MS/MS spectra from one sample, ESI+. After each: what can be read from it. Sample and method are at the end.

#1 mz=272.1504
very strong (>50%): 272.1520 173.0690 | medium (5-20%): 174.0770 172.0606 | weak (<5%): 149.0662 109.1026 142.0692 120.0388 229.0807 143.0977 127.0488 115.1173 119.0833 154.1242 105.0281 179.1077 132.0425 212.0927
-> Low-mass fragments fit 174.0770 C8H8N5+. Formula candidates: C14H18N5O+ (44% of fragment height). It comes off at 182 s.

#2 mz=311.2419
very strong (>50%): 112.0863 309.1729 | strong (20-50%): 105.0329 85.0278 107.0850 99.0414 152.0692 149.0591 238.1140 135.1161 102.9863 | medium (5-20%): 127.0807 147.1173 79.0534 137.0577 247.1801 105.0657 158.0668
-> Low-mass fragments fit 112.0863 C5H10N3+, 107.0850 C8H11+, 105.0657 C3H9N2O2+, 85.0278 C4H5O2+, 79.0534 C6H7+. It comes off at 186 s.

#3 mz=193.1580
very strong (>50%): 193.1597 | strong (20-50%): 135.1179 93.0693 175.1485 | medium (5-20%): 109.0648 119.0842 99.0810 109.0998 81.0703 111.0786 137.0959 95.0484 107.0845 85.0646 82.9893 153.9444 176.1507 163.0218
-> Neutral losses: C4H8 to 137.0959. Low-mass fragments fit 137.0959 C9H13O+, 109.0648 C7H9O+, 95.0484 C6H7O+, 93.0693 C7H9+, 85.0646 C5H9O+. It comes off at 306 s.

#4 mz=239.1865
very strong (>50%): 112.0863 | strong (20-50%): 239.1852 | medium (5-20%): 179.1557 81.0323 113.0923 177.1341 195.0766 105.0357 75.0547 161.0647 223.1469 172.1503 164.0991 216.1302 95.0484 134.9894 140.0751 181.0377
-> Low-mass fragments fit 112.0863 C5H10N3+, 75.0547 C2H7N2O+. It comes off at 161 s.

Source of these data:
Species: Homo sapiens
Acquired on: maXis
Extract: 90% EtOH
Treatment: antibiotic use within <6 months
Clinical group: vaginal birth
Material: stool
Project: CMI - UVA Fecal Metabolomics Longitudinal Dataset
